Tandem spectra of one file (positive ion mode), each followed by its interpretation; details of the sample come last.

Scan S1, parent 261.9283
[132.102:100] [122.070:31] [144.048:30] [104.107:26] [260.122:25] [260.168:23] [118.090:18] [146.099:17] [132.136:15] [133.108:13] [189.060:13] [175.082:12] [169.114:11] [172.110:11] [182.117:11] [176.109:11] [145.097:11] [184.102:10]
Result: Unassigned. RT = 0.3 min

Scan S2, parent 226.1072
[108.045:100][C6H6NO+] [136.076:23][C8H10NO+ (C3H6O3 lost)] [226.107:20][C11H16NO4+ (precursor)] [224.127:14] [164.072:13] [106.063:12] [135.091:12] [126.056:12] [166.085:12] [109.051:12] [208.096:12][C11H14NO3+ (H2O lost)] [124.080:11] [149.109:11] [180.101:11][C10H14NO2+ (CH2O2 lost)] [125.075:10] [150.115:9] [210.130:9] [140.034:9][C6H6NO3+ (C5H10O lost)]
Result: C11H16NO4+; most likely C11H15NO4 as [M+H]+. No structure assigned. Confidence 0.84. RT = 0.4 min.
Structure candidates for C11H15NO4 [M+H]+, most likely first: CCOc1ccc(NC(=O)C(O)CO)cc1 (in silico) (0.11); N-[4-(2,3-dihydroxypropoxy)phenyl]acetamide, CC(=O)Nc1ccc(OCC(O)CO)cc1 (0.05); CC(O)C(=O)Nc1ccc(OCCO)cc1 (in silico) (0.04); not listed (0.80)

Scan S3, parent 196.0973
[96.045:100][C5H6NO+] [196.097:31][C10H14NO3+ (precursor)] [148.077:14] [133.075:10] [194.119:9] [97.049:8] [149.108:8] [101.059:7][C5H9O2+ (C5H5NO lost)] [149.077:6] [152.075:6] [134.062:6] [124.076:5][C7H10NO+ (C3H4O2 lost)] [150.112:5] [109.050:5] [136.077:5] [135.090:5] [161.107:5] [108.044:4][C6H6NO+ (C4H8O2 lost)]
Result: C10H14NO3+; most likely C10H13NO3 as [M+H]+. No structure assigned. A better scan would help confirm this. Confidence 0.79. RT = 0.4 min

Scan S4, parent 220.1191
[148.062:100][C6H6N5+ (C4H8O lost)] [220.118:36][C10H14N5O+ (precursor)] [119.036:17][C5H3N4+] [176.072:11] [160.061:11] [162.079:11][C9H10N2O+•] [149.062:10] [136.061:10][C5H6N5+ (C5H8O lost)] [202.106:10] [173.074:7] [194.115:7] [185.078:7] [123.093:6] [120.080:5] [175.092:5] [133.078:5] [145.076:5][C9H9N2+ (CH5N3O lost)] [110.091:5]
Result: [M+H]+ of C10H13N5O; best candidate, uncertain: Zeatin, CC(=CCNc1nc[nH]c2ncnc1-2)CO. Confidence 0.58. RT = 0.4 min.
Structure candidates for C10H13N5O [M+H]+, most likely first: Zeatin, CC(=CCNc1nc[nH]c2ncnc1-2)CO (0.58); CC1(C)OC1Cn1cnc2ncnc(N)c21 (in silico) (0.03); not listed (0.39)

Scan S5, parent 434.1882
[434.187:100][C17H32N5O4S2+ (precursor)] [201.069:39] [169.098:33] [127.086:24][C6H11N2O+] [272.141:18][C12H22N3O2S+] [392.175:16] [323.158:16][C12H27N4O2S2+] [336.141:14][C13H26N3O3S2+ (C4H6N2O lost)] [306.124:13][C10H20N5O4S+] [235.058:12] [416.173:12] [375.155:10] [183.111:10][C7H13N5O+•] [257.196:10][C12H25N4O2+] [112.042:10] [136.080:10] [107.992:9] [289.167:9]
Result: C17H32N5O4S2+; most likely C17H31N5O4S2 as [M+H]+. No structure assigned. A better scan would help confirm this. Confidence 0.74. RT = 0.5 min

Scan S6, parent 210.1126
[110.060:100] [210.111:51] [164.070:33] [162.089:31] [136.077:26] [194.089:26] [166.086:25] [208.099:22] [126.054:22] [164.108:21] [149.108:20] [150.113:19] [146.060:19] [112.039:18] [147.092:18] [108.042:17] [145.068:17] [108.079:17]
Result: Neutral losses: CH2O2 to 164.108, C2H6O to 164.070. Low-mass fragments fit 164.108 C10H14NO+, 112.039 C5H6NO2+, 110.060 C6H8NO+. RT = 0.5 min

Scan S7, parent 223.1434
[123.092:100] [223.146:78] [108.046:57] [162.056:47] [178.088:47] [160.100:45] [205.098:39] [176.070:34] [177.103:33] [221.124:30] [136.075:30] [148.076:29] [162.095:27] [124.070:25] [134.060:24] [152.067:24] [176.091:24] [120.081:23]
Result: Tentative composition C12H19N2O2+. RT = 0.5 min

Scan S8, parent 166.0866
[120.082:100][C8H10N+ (CH2O2 lost)] [103.055:81] [104.058:11] [121.084:9] [91.055:4] [118.066:3] [107.049:3] [102.048:3] [119.073:2] [93.070:2]
Result: Tentative composition C9H12NO2+. A better scan would help confirm this. Confidence 0.59. RT = 0.5 min

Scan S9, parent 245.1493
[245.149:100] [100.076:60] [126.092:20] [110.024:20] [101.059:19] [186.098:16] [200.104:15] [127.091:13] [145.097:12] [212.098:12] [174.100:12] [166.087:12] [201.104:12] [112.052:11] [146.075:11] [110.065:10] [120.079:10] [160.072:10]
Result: Formula candidates: C11H21N2O4+, score 0.22. Low-mass fragments fit 145.097 C6H13N2O2+, 126.092 C7H12NO+, 100.076 C5H10NO+. RT = 0.5 min

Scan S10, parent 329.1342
[196.097:100][C10H14NO3+] [311.125:78][C14H19N2O6+ (H2O lost)] [224.091:71][C11H14NO4+] [178.087:71][C10H12NO2+] [327.191:65] [265.120:56] [120.081:53][C8H10N+] [293.110:52] [233.092:52][C12H13N2O3+ (C2H8O4 lost)] [247.109:46][C13H15N2O3+ (CH6O4 lost)] [166.086:41][C9H12NO2+] [206.080:33][C11H12NO3+] [240.088:32][C11H14NO5+ (C3H7NO2 lost)] [200.127:31] [192.067:28][C13H8N2+•] [150.090:27] [187.088:27] [180.098:25]
Result: C14H21N2O7+; most likely C14H20N2O7 as [M+H]+. No structure assigned. Confidence 0.86. RT = 0.6 min

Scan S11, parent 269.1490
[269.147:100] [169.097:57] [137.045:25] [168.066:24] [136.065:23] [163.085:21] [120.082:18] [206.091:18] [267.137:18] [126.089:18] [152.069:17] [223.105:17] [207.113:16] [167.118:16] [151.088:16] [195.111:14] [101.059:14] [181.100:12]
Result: Low-mass fragments fit 168.066 C8H10NO3+. RT = 0.6 min

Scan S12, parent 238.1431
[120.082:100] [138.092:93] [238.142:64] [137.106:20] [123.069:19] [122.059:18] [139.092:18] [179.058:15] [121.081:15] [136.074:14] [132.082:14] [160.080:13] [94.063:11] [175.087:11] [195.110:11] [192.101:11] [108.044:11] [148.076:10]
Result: Neutral losses: C2H6O to 192.101. Low-mass fragments fit 138.092 C8H12NO+, 132.082 C9H10N+. RT = 0.6 min

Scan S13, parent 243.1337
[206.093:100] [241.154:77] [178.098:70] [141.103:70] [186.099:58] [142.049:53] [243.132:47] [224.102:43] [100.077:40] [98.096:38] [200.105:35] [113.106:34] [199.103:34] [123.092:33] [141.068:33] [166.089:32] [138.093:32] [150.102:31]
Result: Tentative composition C11H19N2O4+. A better scan would help confirm this. RT = 0.6 min

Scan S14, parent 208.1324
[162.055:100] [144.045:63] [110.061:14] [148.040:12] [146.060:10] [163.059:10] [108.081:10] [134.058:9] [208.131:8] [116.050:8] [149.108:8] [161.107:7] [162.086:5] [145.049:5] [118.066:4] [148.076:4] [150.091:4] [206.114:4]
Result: Ion formula C12H18NO2+; adduct and structure open. Some main peaks are unassigned, so the spectrum may be mixed. RT = 0.7 min

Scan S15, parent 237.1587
[137.108:100][C8H13N2+] [192.102:56][C11H14NO2+ (C2H7N lost)] [237.161:40][C13H21N2O2+ (precursor)] [134.060:27][C8H8NO+] [109.075:25][C6H9N2+] [122.083:24][C7H10N2+•] [108.047:22] [122.060:21][C7H8NO+] [193.132:21] [120.082:19] [150.059:18] [220.102:18] [192.065:17] [121.065:15][C8H9O+] [101.059:15][C5H9O2+] [172.075:15] [149.070:15][C8H9N2O+ (C5H12O lost)] [151.089:14]
Result: Tentative composition C13H21N2O2+. Confidence 0.61. RT = 0.8 min

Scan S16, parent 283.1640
[283.164:100][C14H23N2O4+ (precursor)] [183.113:53][C9H15N2O2+] [197.090:23] [241.083:22] [193.168:21] [165.054:19][C9H9O3+] [152.054:18] [164.075:17] [136.076:17][C8H10NO+] [179.081:16][C9H11N2O2+] [281.148:16] [213.122:15][C10H17N2O3+ (C4H6O lost)] [182.083:14][C12H10N2+•] [177.102:13][C10H13N2O+] [120.078:13] [123.093:13] [166.054:12] [178.087:12][C10H12NO2+]
Result: Tentative composition C14H23N2O4+. A better scan would help confirm this. Confidence 0.72. RT = 0.9 min

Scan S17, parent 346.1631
[285.136:100][C17H19NO3+•] [346.165:90][C19H24NO5+ (precursor)] [284.127:37][C17H18NO3+ (C2H6O2 lost)] [167.081:29] [185.083:24][C12H11NO+•] [186.090:23] [344.185:22] [183.115:20] [231.170:19] [286.139:18] [201.121:15] [246.112:15][C14H16NO3+] [344.153:14] [136.075:13][C8H10NO+] [168.079:12][C9H12O3+•] [129.103:11] [184.042:11] [130.085:11][C6H12NO2+]
Result: Tentative composition C19H24NO5+. A better scan would help confirm this. Confidence 0.84. RT = 0.9 min.
Structure candidates for C19H23NO5 [M+H]+, most likely first: Tretoquinol, COc1cc(CC2NCCc3cc(O)c(O)cc32)cc(OC)c1OC (0.13); COC(=O)C12CCC(=O)c3ccc(C)c(c31)N(C(=O)OC(C)(C)C)C2 (0.04); not listed (0.83)

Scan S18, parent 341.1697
[223.107:100][C11H15N2O3+] [341.172:68][C16H25N2O6+ (precursor)] [241.118:58][C11H17N2O4+] [226.106:46] [231.168:27] [123.055:20][C6H7N2O+] [138.092:16][C8H12NO+] [227.106:14][C15H15O2+] [224.105:12][C12H16O4+•] [126.055:12][C6H8NO2+] [339.163:12] [180.103:11] [242.118:11][C15H16NO2+ (CH9NO4 lost)] [141.065:10][C6H9N2O2+] [121.077:9][C7H9N2+] [293.152:9] [101.060:9][C5H9O2+] [178.095:9]
Result: C16H25N2O6+; most likely C16H24N2O6 as [M+H]+. No structure assigned. A better scan would help confirm this. Confidence 0.80. RT = 1.0 min

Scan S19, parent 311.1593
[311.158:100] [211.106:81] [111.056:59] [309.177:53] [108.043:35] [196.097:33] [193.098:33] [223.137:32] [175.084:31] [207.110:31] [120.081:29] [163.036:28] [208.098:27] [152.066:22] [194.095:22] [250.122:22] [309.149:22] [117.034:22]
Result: Low-mass fragments fit 120.081 C8H10N+, 111.056 C5H7N2O+. RT = 1.0 min

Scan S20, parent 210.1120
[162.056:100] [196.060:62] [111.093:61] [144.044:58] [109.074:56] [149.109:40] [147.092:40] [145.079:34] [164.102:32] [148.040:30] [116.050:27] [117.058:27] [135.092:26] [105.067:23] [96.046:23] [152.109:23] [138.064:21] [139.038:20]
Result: Tentative composition C11H16NO3+. Some main peaks are unassigned, so the spectrum may be mixed. RT = 1.1 min

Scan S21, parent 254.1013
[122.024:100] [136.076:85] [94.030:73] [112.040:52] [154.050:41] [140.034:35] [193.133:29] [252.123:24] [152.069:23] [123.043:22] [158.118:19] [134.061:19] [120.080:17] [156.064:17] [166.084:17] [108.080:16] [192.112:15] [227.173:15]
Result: C12H16NO5+; most likely C12H15NO5 as [M+H]+. No structure assigned. RT = 1.1 min

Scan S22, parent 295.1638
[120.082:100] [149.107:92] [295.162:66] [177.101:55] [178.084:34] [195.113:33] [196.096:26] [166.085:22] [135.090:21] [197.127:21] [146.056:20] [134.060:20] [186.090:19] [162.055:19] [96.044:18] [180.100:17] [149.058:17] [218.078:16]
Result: Formula candidates: C15H23N2O4+, score 0.88. The first would be C15H22N2O4 as [M+H]+. Assuming C15H23N2O4+: fragments: 197.127 C10H17N2O2+, 196.096 C10H14NO3+, 195.113 C10H15N2O2+, 177.101 C10H13N2O+, 162.055 C9H8NO2+, 149.107 C9H13N2+, 134.060 C8H8NO+, 120.082 C8H10N+, 96.044 C5H6NO+. Neutral losses: C6H10O4 to 149.107. RT = 1.1 min

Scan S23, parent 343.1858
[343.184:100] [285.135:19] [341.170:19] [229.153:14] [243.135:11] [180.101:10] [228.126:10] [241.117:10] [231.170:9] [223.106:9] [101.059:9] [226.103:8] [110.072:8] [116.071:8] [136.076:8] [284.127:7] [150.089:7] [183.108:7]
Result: Low-mass fragments fit 136.076 C8H10NO+, 116.071 C5H10NO2+. RT = 1.1 min

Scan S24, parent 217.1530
[200.128:100][C10H18NO3+ (NH3 lost)] [154.123:84][C9H16NO+ (CH5NO2 lost)] [124.112:41][C8H14N+ (C2H7NO3 lost)] [156.103:39] [155.123:22] [102.054:16] [101.071:14][C4H9N2O+] [173.090:13] [110.070:13] [158.980:13] [201.128:13] [112.075:12][C6H10NO+] [100.074:12] [123.013:11] [157.106:11] [172.076:11] [130.065:11] [117.054:10][C5H9O3+]
Result: Tentative composition C10H21N2O3+. A better scan would help confirm this. Confidence 0.84. RT = 1.1 min

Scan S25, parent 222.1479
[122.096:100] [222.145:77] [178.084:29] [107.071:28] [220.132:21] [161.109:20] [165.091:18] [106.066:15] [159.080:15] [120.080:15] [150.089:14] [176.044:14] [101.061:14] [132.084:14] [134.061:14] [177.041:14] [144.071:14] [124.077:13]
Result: Formula candidates: C13H20NO2+, score 0.32. Low-mass fragments fit 124.077 C7H10NO+, 122.096 C8H12N+, 120.080 C8H10N+. RT = 1.2 min

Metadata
Organism or sample type: Homo sapiens
Acquired on: maXis
Method: aqueous extract, maXis
Material: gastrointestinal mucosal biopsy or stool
Dataset: Human dataset
